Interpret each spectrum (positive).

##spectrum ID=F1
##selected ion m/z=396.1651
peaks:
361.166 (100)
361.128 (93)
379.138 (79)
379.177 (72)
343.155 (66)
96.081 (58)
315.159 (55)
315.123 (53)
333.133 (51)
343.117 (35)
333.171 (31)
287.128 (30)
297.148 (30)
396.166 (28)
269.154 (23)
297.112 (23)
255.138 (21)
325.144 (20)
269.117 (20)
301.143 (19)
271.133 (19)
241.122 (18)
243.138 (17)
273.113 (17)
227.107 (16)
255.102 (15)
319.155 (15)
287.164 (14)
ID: Ion formula C19H26NO8+; adduct and structure open. Confidence 0.99. Elutes at 5.2 min.
Fragment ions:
- 396.166 C19H26NO8+ (precursor)
- 379.138 C19H23O8+
- 361.128 C19H21O7+
- 343.117 C19H19O6+
- 333.133 C18H21O6+
- 319.155 C18H23O5+
- 315.123 C18H19O5+
- 301.143 C18H21O4+
- 297.112 C18H17O4+
- 287.164 C18H23O3+
- 287.128 C17H19O4+
- 271.133 C17H19O3+
- 269.154 C18H21O2+
- 269.117 C17H17O3+
- 255.138 C17H19O2+
- 255.102 C16H15O3+
- 243.138 C16H19O2+
- 241.122 C16H17O2+
- 227.107 C15H15O2+

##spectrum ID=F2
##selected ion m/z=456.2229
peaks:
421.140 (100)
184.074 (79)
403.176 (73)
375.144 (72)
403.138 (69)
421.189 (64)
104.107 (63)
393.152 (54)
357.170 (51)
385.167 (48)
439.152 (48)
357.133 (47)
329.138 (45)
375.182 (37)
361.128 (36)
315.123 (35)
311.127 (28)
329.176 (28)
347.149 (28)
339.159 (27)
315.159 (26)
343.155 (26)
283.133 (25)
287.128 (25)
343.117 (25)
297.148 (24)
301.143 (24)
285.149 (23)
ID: By mass alone: 104.107 C5H14NO+. Possible markers: 104.107 (choline). Elutes at 5.2 min.

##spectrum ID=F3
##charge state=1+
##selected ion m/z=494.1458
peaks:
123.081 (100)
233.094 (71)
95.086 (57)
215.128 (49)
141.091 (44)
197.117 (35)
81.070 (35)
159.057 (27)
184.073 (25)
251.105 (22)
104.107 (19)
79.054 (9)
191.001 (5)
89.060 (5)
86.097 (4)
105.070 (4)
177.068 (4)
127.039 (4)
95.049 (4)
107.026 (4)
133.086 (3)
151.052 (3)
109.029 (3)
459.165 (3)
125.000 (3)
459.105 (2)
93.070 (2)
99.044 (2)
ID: By mass alone: 141.091 C8H13O2+, 123.081 C8H11O+, 104.107 C5H14NO+, 95.086 C7H11+, 81.070 C6H9+, 79.054 C6H7+. Possible markers: 104.107 (choline). Elutes at 5.3 min.

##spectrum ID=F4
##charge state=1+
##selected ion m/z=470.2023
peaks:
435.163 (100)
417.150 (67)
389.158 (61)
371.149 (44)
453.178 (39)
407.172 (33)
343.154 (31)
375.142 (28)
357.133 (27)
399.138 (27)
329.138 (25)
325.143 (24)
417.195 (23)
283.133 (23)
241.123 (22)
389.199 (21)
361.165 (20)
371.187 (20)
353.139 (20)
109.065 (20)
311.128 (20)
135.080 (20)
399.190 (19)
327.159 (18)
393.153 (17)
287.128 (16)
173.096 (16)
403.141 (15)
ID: C22H32NO10+; most likely C22H28O10 as [M+NH4]+. No structure assigned. Elutes at 5.3 min.

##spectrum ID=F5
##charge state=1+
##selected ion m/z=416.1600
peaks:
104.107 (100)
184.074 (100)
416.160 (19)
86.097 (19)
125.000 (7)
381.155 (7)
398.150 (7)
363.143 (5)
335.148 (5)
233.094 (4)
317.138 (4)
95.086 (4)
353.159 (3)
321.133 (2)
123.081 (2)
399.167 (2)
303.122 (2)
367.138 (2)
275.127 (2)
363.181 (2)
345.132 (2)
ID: By mass alone: 104.107 C5H14NO+, 86.097 C5H12N+. Possible markers: 104.107 (choline). Tentative formulas, best first: C20H28NNaO5P+ 0.16. Elutes at 5.4 min.

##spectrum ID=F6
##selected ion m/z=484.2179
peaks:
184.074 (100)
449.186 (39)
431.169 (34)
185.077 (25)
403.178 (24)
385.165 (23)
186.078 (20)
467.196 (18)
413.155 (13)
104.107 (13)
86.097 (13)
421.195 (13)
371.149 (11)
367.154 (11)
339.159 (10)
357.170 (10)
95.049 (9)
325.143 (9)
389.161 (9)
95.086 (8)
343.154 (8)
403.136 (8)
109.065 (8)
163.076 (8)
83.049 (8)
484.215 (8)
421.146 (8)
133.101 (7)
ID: By mass alone: 133.101 C10H13+, 109.065 C7H9O+, 104.107 C5H14NO+, 95.086 C7H11+, 95.049 C6H7O+, 86.097 C5H12N+, 83.049 C5H7O+. Elutes at 5.5 min.

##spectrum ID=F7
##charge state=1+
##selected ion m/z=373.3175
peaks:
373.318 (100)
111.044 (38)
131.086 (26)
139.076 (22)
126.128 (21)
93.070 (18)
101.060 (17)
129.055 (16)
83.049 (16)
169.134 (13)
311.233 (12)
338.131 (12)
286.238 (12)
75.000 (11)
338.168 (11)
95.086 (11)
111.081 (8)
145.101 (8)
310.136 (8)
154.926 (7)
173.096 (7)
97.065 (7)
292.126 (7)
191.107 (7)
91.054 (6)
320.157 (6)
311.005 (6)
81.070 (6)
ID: By mass alone: 169.134 C9H17N2O+, 145.101 C11H13+, 139.076 C8H11O2+, 131.086 C10H11+, 129.055 C6H9O3+, 126.128 C8H16N+, 111.081 C7H11O+, 111.044 C6H7O2+, 101.060 C5H9O2+, 97.065 C6H9O+, 95.086 C7H11+, 93.070 C7H9+, 91.054 C7H7+, 83.049 C5H7O+, 81.070 C6H9+. Possible markers: 91.054 (benzyl or tropylium). Tentative formulas, best first: C19H41N4O3+ 0.21. Elutes at 5.5 min.

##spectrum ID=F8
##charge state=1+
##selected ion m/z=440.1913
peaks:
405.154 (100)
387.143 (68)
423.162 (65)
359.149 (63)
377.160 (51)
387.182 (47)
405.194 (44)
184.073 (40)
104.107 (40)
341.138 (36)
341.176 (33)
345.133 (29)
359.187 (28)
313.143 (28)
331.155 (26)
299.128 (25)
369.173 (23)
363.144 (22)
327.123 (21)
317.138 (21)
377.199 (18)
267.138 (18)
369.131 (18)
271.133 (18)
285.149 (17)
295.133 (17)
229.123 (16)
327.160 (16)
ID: Precursor loses H2O + NH3 to 405.154. By mass alone: 104.107 C5H14NO+. Possible markers: 104.107 (choline). Elutes at 5.5 min.

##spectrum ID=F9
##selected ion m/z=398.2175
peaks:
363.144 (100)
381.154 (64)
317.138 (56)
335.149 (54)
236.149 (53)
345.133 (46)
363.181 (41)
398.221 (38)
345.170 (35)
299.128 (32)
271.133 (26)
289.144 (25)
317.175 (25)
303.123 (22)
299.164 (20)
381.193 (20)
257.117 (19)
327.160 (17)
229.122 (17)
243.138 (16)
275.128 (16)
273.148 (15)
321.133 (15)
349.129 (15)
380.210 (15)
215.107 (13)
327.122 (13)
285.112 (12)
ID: Ion formula C20H32NO7+; adduct and structure open. Confidence 1.00. Elutes at 5.6 min.
Fragment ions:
- 398.221 C20H32NO7+ (precursor)
- 363.181 C20H27O6+
- 345.170 C20H25O5+
- 335.149 C18H23O6+
- 327.160 C20H23O4+
- 321.133 C17H21O6+
- 317.175 C19H25O4+
- 317.138 C18H21O5+
- 303.123 C17H19O5+
- 299.164 C19H23O3+
- 299.128 C18H19O4+
- 289.144 C17H21O4+
- 285.112 C17H17O4+
- 273.148 C17H21O3+
- 271.133 C17H19O3+
- 236.149 C10H22NO5+
- 215.107 C14H15O2+

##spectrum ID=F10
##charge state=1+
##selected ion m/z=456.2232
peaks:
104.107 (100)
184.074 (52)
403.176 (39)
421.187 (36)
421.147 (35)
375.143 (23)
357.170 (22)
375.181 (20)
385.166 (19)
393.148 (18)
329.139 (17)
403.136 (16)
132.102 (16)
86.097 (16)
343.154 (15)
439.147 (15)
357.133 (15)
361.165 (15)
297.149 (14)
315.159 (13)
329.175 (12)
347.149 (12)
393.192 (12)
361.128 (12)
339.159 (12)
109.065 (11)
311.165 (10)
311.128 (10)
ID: Precursor loses H2O + NH3 to 421.187. Tentative formulas, best first: C22H34NO9+ 0.59. Assuming C22H34NO9+: peaks explained: 421.187 C22H29O8+, 403.176 C22H27O7+, 393.192 C21H29O7+, 385.166 C22H25O6+, 375.181 C21H27O6+, 375.143 C20H23O7+, 361.165 C20H25O6+, 361.128 C19H21O7+, 357.170 C21H25O5+, 347.149 C19H23O6+, 343.154 C20H23O5+, 339.159 C21H23O4+, 329.175 C20H25O4+, 329.139 C19H21O5+, 315.159 C19H23O4+, 311.165 C20H23O3+, 311.128 C19H19O4+, 297.149 C19H21O3+, 109.065 C7H9O+. Elutes at 5.6 min.

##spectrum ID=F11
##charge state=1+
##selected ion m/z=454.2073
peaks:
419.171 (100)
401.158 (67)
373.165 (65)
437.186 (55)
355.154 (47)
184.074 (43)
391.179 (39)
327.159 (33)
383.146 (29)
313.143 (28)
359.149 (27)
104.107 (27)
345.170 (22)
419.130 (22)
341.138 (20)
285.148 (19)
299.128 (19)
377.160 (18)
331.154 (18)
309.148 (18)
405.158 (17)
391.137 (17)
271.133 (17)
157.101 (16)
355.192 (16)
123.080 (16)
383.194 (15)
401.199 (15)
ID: Precursor loses H2O + NH3 to 419.171. By mass alone: 157.101 C12H13+, 123.080 C8H11O+, 104.107 C5H14NO+. Possible markers: 104.107 (choline). Elutes at 5.6 min.

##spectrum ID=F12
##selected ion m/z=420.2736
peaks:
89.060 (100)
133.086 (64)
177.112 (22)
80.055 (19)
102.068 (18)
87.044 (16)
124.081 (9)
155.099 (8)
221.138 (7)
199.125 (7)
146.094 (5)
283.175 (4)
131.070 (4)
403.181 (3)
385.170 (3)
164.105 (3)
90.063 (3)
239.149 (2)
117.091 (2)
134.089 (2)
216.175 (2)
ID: By mass alone: 133.086 C6H13O3+, 89.060 C4H9O2+, 87.044 C4H7O2+. Possible markers: 133.086 (polyethylene glycol unit), 89.060 (polyethylene glycol unit). Tentative formulas, best first: C24H38NO5+ 0.18. Elutes at 5.7 min.

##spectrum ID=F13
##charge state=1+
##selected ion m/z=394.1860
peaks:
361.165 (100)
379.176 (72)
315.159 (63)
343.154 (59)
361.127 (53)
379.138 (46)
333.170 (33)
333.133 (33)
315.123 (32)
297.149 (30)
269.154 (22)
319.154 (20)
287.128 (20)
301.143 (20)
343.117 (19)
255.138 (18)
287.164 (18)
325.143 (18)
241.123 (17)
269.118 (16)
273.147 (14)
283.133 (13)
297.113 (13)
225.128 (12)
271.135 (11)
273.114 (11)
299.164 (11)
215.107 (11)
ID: Best ion formula, uncertain: C20H28NO7+. Confidence 0.80. Elutes at 5.7 min.
Fragment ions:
- 333.170 C19H25O5+
- 333.133 C18H21O6+
- 319.154 C18H23O5+
- 315.159 C19H23O4+
- 315.123 C18H19O5+
- 301.143 C18H21O4+
- 299.164 C19H23O3+
- 297.149 C19H21O3+
- 297.113 C18H17O4+
- 287.164 C18H23O3+
- 287.128 C17H19O4+
- 283.133 C18H19O3+
- 273.114 C19H15NO+•
- 269.154 C18H21O2+
- 269.118 C17H17O3+
- 255.138 C17H19O2+
- 241.123 C16H17O2+
- 225.128 C16H17O+
- 215.107 C14H15O2+

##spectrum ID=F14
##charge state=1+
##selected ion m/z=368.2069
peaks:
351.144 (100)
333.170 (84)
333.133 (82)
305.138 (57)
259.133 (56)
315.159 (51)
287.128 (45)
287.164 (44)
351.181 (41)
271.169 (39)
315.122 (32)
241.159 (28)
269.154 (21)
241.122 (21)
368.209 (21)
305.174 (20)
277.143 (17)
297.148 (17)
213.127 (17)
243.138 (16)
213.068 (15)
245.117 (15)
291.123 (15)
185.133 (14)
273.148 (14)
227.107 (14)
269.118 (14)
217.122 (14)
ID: C19H30NO6+; most likely C19H26O6 as [M+NH4]+. No structure assigned. Confidence 0.96. Elutes at 5.7 min.
Fragment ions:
- 368.209 C19H30NO6+ (precursor)
- 351.181 C19H27O6+
- 333.170 C19H25O5+
- 315.159 C19H23O4+
- 305.174 C18H25O4+
- 305.138 C17H21O5+
- 297.148 C19H21O3+
- 291.123 C16H19O5+
- 287.164 C18H23O3+
- 287.128 C17H19O4+
- 277.143 C16H21O4+
- 273.148 C17H21O3+
- 271.169 C18H23O2+
- 269.154 C18H21O2+
- 269.118 C17H17O3+
- 259.133 C16H19O3+
- 243.138 C16H19O2+
- 241.159 C17H21O+
- 241.122 C16H17O2+
- 217.122 C14H17O2+
- 185.133 C14H17+

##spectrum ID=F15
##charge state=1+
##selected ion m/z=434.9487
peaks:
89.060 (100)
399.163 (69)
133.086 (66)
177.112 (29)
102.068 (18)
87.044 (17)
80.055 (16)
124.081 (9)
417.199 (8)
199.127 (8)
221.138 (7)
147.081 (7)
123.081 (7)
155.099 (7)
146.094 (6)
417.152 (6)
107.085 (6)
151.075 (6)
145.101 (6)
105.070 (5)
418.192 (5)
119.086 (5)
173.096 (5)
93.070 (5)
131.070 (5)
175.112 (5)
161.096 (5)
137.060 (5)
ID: By mass alone: 145.101 C11H13+, 133.086 C6H13O3+, 123.081 C8H11O+, 119.086 C9H11+, 107.085 C8H11+, 105.070 C8H9+, 93.070 C7H9+, 89.060 C4H9O2+, 87.044 C4H7O2+. Possible markers: 133.086 (polyethylene glycol unit), 89.060 (polyethylene glycol unit). Elutes at 5.8 min.

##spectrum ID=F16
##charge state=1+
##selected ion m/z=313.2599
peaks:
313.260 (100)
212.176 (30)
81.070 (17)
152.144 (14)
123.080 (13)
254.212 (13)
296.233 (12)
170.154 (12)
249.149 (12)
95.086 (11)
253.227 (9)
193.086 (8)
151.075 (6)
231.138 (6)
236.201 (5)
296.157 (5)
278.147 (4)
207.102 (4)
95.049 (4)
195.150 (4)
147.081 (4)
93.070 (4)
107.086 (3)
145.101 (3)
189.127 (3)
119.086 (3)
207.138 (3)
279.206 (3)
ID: C16H33N4O2+; most likely C16H32N4O2 as [M+H]+. No structure assigned. A better scan would help confirm this. Confidence 0.89. Elutes at 5.9 min.
Fragment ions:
- 313.260 C16H33N4O2+ (precursor)
- 296.233 C16H30N3O2+
- 254.212 C15H28NO2+
- 253.227 C15H29N2O+
- 236.201 C15H26NO+
- 212.176 C11H22N3O+
- 195.150 C11H19N2O+
- 170.154 C10H20NO+
- 152.144 C10H18N+
- 151.075 C9H11O2+
- 147.081 C10H11O+
- 145.101 C11H13+
- 123.080 C8H11O+
- 119.086 C9H11+
- 107.086 C8H11+
- 95.086 C7H11+
- 95.049 C6H7O+
- 93.070 C7H9+
- 81.070 C6H9+

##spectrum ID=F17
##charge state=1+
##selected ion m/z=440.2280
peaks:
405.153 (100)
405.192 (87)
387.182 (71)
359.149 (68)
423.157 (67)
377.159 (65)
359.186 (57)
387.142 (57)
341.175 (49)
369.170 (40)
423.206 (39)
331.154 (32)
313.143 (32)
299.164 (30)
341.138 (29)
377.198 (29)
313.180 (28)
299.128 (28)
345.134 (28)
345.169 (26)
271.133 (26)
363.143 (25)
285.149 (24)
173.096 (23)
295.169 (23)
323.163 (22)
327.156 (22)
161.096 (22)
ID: C22H34NO8+; most likely C22H30O8 as [M+NH4]+. No structure assigned. Confidence 0.92. Elutes at 5.9 min.
Fragment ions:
- 387.182 C22H27O6+
- 377.159 C20H25O7+
- 369.170 C22H25O5+
- 363.143 C19H23O7+
- 359.186 C21H27O5+
- 359.149 C20H23O6+
- 345.169 C20H25O5+
- 345.134 C19H21O6+
- 341.175 C21H25O4+
- 341.138 C20H21O5+
- 331.154 C19H23O5+
- 313.180 C20H25O3+
- 313.143 C19H21O4+
- 299.164 C19H23O3+
- 295.169 C20H23O2+
- 173.096 C12H13O+
- 161.096 C11H13O+

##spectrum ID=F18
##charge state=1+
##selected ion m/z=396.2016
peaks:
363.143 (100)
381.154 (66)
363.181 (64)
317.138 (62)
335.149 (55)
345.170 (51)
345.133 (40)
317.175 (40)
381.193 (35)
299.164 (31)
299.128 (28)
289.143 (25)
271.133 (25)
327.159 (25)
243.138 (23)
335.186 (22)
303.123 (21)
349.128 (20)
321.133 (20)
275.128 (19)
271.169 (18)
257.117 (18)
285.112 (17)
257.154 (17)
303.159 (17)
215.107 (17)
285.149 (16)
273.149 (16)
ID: C20H30NO7+; most likely C20H26O7 as [M+NH4]+. No structure assigned. Confidence 0.86. Elutes at 6.0 min.
Fragment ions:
- 335.186 C19H27O5+
- 335.149 C18H23O6+
- 321.133 C17H21O6+
- 317.175 C19H25O4+
- 317.138 C18H21O5+
- 303.159 C18H23O4+
- 303.123 C17H19O5+
- 299.164 C19H23O3+
- 299.128 C18H19O4+
- 289.143 C17H21O4+
- 285.149 C18H21O3+
- 285.112 C17H17O4+
- 275.128 C16H19O4+
- 273.149 C17H21O3+
- 271.169 C18H23O2+
- 271.133 C17H19O3+
- 257.154 C17H21O2+
- 243.138 C16H19O2+
- 215.107 C14H15O2+

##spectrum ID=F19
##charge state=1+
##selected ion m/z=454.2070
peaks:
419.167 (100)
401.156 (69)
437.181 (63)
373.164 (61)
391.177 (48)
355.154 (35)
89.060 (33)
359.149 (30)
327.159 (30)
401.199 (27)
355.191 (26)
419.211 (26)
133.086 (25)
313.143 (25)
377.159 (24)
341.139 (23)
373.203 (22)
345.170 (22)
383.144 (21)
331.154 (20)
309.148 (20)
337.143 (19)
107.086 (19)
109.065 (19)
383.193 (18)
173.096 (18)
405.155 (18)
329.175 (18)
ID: C22H32NO9+; most likely C22H28O9 as [M+NH4]+. No structure assigned. Class: Prenol lipids. Confidence 0.92. Elutes at 6.0 min.
Fragment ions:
- 437.181 C22H29O9+
- 405.155 C21H25O8+
- 377.159 C20H25O7+
- 373.164 C21H25O6+
- 359.149 C20H23O6+
- 355.154 C21H23O5+
- 345.170 C20H25O5+
- 341.139 C20H21O5+
- 337.143 C21H21O4+
- 331.154 C19H23O5+
- 329.175 C20H25O4+
- 327.159 C20H23O4+
- 313.143 C19H21O4+
- 309.148 C20H21O3+
- 173.096 C12H13O+
- 133.086 C6H13O3+
- 109.065 C7H9O+
- 107.086 C8H11+
- 89.060 C4H9O2+

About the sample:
Source given for the study: Ocean Environmental Samples
MS platform: Q Exactive
Method: Q Exactive
Project: 220420 EcoHABMBARI0421 EnvMetabOrbi
